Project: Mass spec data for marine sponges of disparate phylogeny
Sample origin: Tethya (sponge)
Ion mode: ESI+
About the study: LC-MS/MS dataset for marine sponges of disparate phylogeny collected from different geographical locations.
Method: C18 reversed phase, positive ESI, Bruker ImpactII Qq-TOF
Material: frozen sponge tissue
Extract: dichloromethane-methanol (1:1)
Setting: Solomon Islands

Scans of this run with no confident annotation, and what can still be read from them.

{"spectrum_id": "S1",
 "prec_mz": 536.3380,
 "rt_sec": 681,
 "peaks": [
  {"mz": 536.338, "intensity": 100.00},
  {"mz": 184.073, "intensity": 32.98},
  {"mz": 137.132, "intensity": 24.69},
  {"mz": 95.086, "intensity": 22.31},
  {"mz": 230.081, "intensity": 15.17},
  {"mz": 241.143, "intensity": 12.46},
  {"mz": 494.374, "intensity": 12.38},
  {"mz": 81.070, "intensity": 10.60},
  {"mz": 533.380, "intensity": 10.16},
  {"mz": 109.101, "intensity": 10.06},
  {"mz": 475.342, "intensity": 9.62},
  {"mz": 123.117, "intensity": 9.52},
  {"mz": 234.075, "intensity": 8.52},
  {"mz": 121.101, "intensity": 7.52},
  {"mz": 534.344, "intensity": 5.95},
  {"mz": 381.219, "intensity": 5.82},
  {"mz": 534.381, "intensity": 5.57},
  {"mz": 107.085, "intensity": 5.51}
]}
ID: Small ions: 109.101 C8H13+, 107.085 C8H11+, 95.086 C7H11+, 81.070 C6H9+. Ranked ion formulas (unconfirmed): C33H46NO5+ (score 0.19, explains 78%).

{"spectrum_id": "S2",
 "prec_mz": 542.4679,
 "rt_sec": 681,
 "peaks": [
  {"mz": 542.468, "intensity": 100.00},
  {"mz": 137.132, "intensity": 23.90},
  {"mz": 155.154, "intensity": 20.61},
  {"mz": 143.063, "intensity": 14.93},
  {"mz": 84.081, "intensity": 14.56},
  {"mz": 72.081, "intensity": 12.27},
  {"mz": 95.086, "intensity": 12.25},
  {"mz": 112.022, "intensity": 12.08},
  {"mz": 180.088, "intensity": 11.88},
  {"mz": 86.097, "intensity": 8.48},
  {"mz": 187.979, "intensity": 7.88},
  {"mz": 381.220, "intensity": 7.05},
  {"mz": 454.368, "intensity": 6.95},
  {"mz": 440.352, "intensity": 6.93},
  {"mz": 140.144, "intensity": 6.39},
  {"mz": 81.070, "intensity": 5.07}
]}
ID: Small ions: 155.154 C9H19N2+, 140.144 C9H18N+, 95.086 C7H11+, 86.097 C5H12N+, 84.081 C5H10N+, 81.070 C6H9+, 72.081 C4H10N+.

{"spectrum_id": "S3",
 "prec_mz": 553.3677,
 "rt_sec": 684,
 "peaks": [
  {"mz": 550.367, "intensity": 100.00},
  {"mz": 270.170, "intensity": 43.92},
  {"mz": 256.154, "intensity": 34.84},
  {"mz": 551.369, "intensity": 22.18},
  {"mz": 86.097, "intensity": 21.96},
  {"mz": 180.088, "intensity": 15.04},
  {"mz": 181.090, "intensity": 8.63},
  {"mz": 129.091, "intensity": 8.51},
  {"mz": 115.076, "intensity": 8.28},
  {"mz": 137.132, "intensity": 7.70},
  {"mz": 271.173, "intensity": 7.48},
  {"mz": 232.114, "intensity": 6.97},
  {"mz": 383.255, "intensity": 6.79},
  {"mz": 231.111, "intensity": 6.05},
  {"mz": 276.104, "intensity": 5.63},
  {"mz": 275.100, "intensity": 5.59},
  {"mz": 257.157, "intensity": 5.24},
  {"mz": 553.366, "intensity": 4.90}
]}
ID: Small ions: 86.097 C5H12N+.

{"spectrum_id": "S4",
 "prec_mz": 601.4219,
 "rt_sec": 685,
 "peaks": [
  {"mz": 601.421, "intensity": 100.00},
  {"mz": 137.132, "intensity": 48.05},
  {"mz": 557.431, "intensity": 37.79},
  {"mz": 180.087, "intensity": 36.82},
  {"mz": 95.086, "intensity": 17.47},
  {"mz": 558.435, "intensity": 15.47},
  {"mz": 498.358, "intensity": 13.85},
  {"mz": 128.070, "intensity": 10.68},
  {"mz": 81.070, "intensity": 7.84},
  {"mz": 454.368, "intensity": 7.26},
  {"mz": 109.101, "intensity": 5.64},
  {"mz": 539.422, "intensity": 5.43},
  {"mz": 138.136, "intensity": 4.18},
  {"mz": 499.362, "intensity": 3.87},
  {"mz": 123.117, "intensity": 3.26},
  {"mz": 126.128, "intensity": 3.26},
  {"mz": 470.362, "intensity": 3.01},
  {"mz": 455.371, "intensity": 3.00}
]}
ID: Neutral losses: CO2 to 557.431. Small ions: 126.128 C8H16N+, 109.101 C8H13+, 95.086 C7H11+, 81.070 C6H9+. Ranked ion formulas (unconfirmed): C35H57N2O6+ (score 0.09, explains 87%).

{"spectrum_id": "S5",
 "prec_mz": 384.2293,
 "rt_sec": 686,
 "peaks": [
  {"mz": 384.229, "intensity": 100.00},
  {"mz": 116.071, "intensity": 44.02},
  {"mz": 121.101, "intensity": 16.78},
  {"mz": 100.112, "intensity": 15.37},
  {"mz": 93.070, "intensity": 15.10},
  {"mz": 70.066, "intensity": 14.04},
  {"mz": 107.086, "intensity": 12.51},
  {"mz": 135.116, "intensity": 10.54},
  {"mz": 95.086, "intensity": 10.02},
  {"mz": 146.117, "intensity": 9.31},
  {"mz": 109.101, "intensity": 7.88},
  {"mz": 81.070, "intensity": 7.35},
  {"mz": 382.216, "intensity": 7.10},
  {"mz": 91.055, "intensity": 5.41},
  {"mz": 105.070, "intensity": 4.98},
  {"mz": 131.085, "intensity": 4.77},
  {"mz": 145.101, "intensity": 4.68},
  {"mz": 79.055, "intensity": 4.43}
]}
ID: Small ions: 145.101 C11H13+, 131.085 C10H11+, 116.071 C5H10NO2+, 109.101 C8H13+, 107.086 C8H11+, 105.070 C8H9+, 100.112 C6H14N+, 95.086 C7H11+, 93.070 C7H9+, 91.055 C7H7+, 81.070 C6H9+, 79.055 C6H7+, 70.066 C4H8N+. Ranked ion formulas (unconfirmed): C20H35NO4P+ (score 0.18, explains 97%); C22H30N3O3+ (score 0.09, explains 93%).

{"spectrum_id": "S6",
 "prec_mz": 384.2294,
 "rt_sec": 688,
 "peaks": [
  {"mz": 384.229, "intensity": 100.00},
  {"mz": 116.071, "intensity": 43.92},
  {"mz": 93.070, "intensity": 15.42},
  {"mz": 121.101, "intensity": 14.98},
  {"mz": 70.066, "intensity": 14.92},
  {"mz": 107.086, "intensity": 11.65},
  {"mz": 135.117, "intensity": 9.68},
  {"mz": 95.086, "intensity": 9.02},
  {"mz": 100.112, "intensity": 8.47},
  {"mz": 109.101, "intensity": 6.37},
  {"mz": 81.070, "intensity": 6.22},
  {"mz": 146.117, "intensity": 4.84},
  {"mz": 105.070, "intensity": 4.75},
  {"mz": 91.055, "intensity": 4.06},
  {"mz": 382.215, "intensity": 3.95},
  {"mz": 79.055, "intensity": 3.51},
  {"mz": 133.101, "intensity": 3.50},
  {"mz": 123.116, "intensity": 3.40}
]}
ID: Small ions: 133.101 C10H13+, 116.071 C5H10NO2+, 109.101 C8H13+, 107.086 C8H11+, 105.070 C8H9+, 100.112 C6H14N+, 95.086 C7H11+, 93.070 C7H9+, 91.055 C7H7+, 81.070 C6H9+, 79.055 C6H7+, 70.066 C4H8N+. Ranked ion formulas (unconfirmed): C20H35NO4P+ (score 0.18, explains 100%).

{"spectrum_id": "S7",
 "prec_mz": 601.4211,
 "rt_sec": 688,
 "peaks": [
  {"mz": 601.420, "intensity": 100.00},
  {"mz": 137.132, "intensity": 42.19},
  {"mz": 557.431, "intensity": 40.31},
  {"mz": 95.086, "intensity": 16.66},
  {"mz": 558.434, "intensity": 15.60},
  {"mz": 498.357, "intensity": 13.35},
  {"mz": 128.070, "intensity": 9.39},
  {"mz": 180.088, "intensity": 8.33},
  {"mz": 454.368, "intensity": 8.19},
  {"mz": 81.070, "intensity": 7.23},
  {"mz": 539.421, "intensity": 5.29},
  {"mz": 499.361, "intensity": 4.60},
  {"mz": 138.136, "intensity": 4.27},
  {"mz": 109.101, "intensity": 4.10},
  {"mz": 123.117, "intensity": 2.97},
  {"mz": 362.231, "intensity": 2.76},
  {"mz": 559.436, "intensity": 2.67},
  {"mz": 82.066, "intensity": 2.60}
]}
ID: Neutral losses: CO2 to 557.431. Small ions: 109.101 C8H13+, 95.086 C7H11+, 82.066 C5H8N+, 81.070 C6H9+. Ranked ion formulas (unconfirmed): C35H57N2O6+ (score 0.09, explains 82%).

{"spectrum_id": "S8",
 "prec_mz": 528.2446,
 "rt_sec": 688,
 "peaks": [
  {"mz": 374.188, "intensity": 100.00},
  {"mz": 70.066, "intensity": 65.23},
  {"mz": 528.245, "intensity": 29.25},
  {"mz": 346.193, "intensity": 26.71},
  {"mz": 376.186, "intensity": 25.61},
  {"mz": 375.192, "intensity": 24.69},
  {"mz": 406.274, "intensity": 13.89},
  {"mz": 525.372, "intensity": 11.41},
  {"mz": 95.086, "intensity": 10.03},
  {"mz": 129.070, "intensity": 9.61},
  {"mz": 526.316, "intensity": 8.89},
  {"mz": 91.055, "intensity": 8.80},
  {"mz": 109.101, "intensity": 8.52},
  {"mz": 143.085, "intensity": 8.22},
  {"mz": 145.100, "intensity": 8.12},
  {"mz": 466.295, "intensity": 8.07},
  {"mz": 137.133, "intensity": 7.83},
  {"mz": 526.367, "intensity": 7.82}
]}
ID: Small ions: 129.070 C10H9+, 109.101 C8H13+, 95.086 C7H11+, 91.055 C7H7+, 70.066 C4H8N+.

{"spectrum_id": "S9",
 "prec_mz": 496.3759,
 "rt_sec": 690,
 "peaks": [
  {"mz": 496.375, "intensity": 100.00, "ann": "C25H55NO6P+ (precursor)"},
  {"mz": 104.107, "intensity": 96.44, "ann": "C5H14NO+"},
  {"mz": 184.072, "intensity": 47.34, "ann": "C5H15NO4P+"},
  {"mz": 125.000, "intensity": 28.12, "ann": "C2H6O4P+"},
  {"mz": 70.066, "intensity": 27.95, "ann": "C4H8N+"},
  {"mz": 86.097, "intensity": 22.88, "ann": "C5H12N+"},
  {"mz": 112.087, "intensity": 13.18},
  {"mz": 327.289, "intensity": 12.34, "ann": "C20H39O3+"},
  {"mz": 95.085, "intensity": 9.95, "ann": "C7H11+"},
  {"mz": 166.062, "intensity": 8.87, "ann": "C5H13NO3P+"},
  {"mz": 137.133, "intensity": 8.37},
  {"mz": 109.101, "intensity": 8.02, "ann": "C8H13+"},
  {"mz": 114.102, "intensity": 6.90},
  {"mz": 81.070, "intensity": 5.96, "ann": "C6H9+"},
  {"mz": 107.086, "intensity": 5.76, "ann": "C8H11+"},
  {"mz": 119.086, "intensity": 5.50, "ann": "C9H11+"},
  {"mz": 127.075, "intensity": 5.31, "ann": "C7H11O2+"},
  {"mz": 105.110, "intensity": 5.25}
]}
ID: A weak lead: LPC O-17:0, C25H54NO6P, [M+H]+. This scan alone may not settle the call. Estimated probability 0.65.

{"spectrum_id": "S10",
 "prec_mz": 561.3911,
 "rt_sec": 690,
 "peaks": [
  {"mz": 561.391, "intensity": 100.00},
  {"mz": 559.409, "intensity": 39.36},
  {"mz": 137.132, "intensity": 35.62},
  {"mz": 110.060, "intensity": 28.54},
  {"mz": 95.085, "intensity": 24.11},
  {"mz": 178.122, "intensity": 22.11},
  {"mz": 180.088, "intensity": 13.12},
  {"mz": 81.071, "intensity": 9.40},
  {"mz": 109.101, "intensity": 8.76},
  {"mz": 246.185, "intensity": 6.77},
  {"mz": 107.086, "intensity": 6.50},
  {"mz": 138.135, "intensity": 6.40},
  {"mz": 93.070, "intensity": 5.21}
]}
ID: Small ions: 109.101 C8H13+, 107.086 C8H11+, 95.085 C7H11+, 93.070 C7H9+, 81.071 C6H9+.

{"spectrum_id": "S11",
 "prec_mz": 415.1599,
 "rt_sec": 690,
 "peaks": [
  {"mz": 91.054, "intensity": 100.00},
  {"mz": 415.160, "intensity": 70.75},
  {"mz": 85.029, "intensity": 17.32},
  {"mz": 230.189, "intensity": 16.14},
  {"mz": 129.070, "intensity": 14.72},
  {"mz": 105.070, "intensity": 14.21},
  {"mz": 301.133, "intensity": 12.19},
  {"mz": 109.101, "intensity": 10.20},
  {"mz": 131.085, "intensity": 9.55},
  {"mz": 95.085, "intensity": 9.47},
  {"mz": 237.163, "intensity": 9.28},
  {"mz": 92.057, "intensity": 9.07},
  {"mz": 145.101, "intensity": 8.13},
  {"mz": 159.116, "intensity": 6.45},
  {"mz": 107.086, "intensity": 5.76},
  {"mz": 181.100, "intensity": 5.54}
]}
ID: Neutral losses: C12H20O10 to 91.054. Small ions: 145.101 C11H13+, 131.085 C10H11+, 129.070 C10H9+, 109.101 C8H13+, 107.086 C8H11+, 105.070 C8H9+, 95.085 C7H11+, 91.054 C7H7+, 85.029 C4H5O2+.

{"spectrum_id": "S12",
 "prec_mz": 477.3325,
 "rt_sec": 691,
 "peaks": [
  {"mz": 151.148, "intensity": 100.00, "ann": "C11H19+"},
  {"mz": 477.332, "intensity": 62.21, "ann": "C30H46NaO3+ (precursor)"},
  {"mz": 308.221, "intensity": 62.01},
  {"mz": 95.086, "intensity": 48.12, "ann": "C7H11+"},
  {"mz": 109.101, "intensity": 36.47, "ann": "C8H13+"},
  {"mz": 211.169, "intensity": 21.44, "ann": "C13H23O2+"},
  {"mz": 249.159, "intensity": 20.10},
  {"mz": 179.143, "intensity": 19.75, "ann": "C12H19O+"},
  {"mz": 280.227, "intensity": 17.00},
  {"mz": 81.071, "intensity": 14.98, "ann": "C6H9+"},
  {"mz": 152.152, "intensity": 12.62},
  {"mz": 221.165, "intensity": 12.10},
  {"mz": 309.225, "intensity": 11.27},
  {"mz": 123.117, "intensity": 11.04},
  {"mz": 137.132, "intensity": 9.16},
  {"mz": 161.132, "intensity": 8.52, "ann": "C12H17+"},
  {"mz": 121.102, "intensity": 7.57},
  {"mz": 445.307, "intensity": 7.42, "ann": "C29H42NaO2+ loss of CH4O"}
]}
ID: Ion formula probably C30H46NaO3+. Another ion of the same compound would help confirm this. Estimated probability 0.81.

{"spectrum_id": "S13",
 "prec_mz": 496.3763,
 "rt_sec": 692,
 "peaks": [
  {"mz": 496.377, "intensity": 100.00, "ann": "C25H55NO6P+ (precursor)"},
  {"mz": 104.107, "intensity": 80.96, "ann": "C5H14NO+"},
  {"mz": 184.073, "intensity": 34.59, "ann": "C5H15NO4P+"},
  {"mz": 95.086, "intensity": 20.80, "ann": "C7H11+"},
  {"mz": 70.066, "intensity": 20.21, "ann": "C4H8N+"},
  {"mz": 327.290, "intensity": 19.64, "ann": "C20H39O3+"},
  {"mz": 86.097, "intensity": 16.63, "ann": "C5H12N+"},
  {"mz": 109.065, "intensity": 14.73, "ann": "C7H9O+"},
  {"mz": 112.087, "intensity": 14.32},
  {"mz": 124.999, "intensity": 13.67, "ann": "C2H6O4P+"},
  {"mz": 81.070, "intensity": 13.28, "ann": "C6H9+"},
  {"mz": 137.133, "intensity": 12.90},
  {"mz": 107.086, "intensity": 12.49, "ann": "C8H11+"},
  {"mz": 183.102, "intensity": 12.16, "ann": "C10H15O3+"},
  {"mz": 109.101, "intensity": 12.01, "ann": "C8H13+"},
  {"mz": 121.101, "intensity": 11.13},
  {"mz": 243.211, "intensity": 10.36, "ann": "C18H27+"},
  {"mz": 149.132, "intensity": 9.95, "ann": "C11H17+"}
]}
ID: A weak lead: LPC O-17:0, C25H54NO6P, [M+H]+. Estimated probability 0.63.

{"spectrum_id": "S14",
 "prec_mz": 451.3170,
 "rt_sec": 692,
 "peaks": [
  {"mz": 170.117, "intensity": 100.00, "ann": "C9H16NO2+"},
  {"mz": 151.148, "intensity": 62.01, "ann": "C11H19+"},
  {"mz": 250.180, "intensity": 46.88, "ann": "C15H24NO2+"},
  {"mz": 282.206, "intensity": 42.65, "ann": "C16H28NO3+"},
  {"mz": 222.185, "intensity": 33.76, "ann": "C14H24NO+"},
  {"mz": 95.086, "intensity": 25.22, "ann": "C7H11+"},
  {"mz": 109.102, "intensity": 20.76, "ann": "C8H13+"},
  {"mz": 283.209, "intensity": 11.99},
  {"mz": 451.318, "intensity": 11.21},
  {"mz": 137.132, "intensity": 9.55},
  {"mz": 81.071, "intensity": 9.07, "ann": "C6H9+"},
  {"mz": 251.182, "intensity": 8.25},
  {"mz": 449.313, "intensity": 8.05},
  {"mz": 171.120, "intensity": 7.94},
  {"mz": 211.169, "intensity": 7.80, "ann": "C13H23O2+"},
  {"mz": 179.142, "intensity": 7.77, "ann": "C12H19O+"},
  {"mz": 230.191, "intensity": 7.62, "ann": "C16H24N+"},
  {"mz": 152.150, "intensity": 7.20}
]}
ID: Ion formula probably C25H43N2O5+. Estimated probability 0.59.

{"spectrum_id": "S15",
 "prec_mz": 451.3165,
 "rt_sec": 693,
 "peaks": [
  {"mz": 170.118, "intensity": 100.00, "ann": "C9H16NO2+"},
  {"mz": 151.148, "intensity": 70.80, "ann": "C11H19+"},
  {"mz": 250.180, "intensity": 52.29, "ann": "C15H24NO2+"},
  {"mz": 282.207, "intensity": 49.58, "ann": "C16H28NO3+"},
  {"mz": 222.185, "intensity": 40.45, "ann": "C14H24NO+"},
  {"mz": 95.086, "intensity": 30.54, "ann": "C7H11+"},
  {"mz": 109.101, "intensity": 22.19, "ann": "C8H13+"},
  {"mz": 171.121, "intensity": 12.77},
  {"mz": 179.143, "intensity": 11.64, "ann": "C12H19O+"},
  {"mz": 251.183, "intensity": 11.63},
  {"mz": 283.210, "intensity": 9.47},
  {"mz": 152.150, "intensity": 8.75},
  {"mz": 211.170, "intensity": 8.25, "ann": "C13H23O2+"},
  {"mz": 451.319, "intensity": 8.12},
  {"mz": 81.071, "intensity": 7.70, "ann": "C6H9+"},
  {"mz": 123.117, "intensity": 7.69},
  {"mz": 223.188, "intensity": 7.15},
  {"mz": 230.190, "intensity": 6.38, "ann": "C16H24N+"}
]}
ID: Ion formula probably C25H43N2O5+. Estimated probability 0.59.
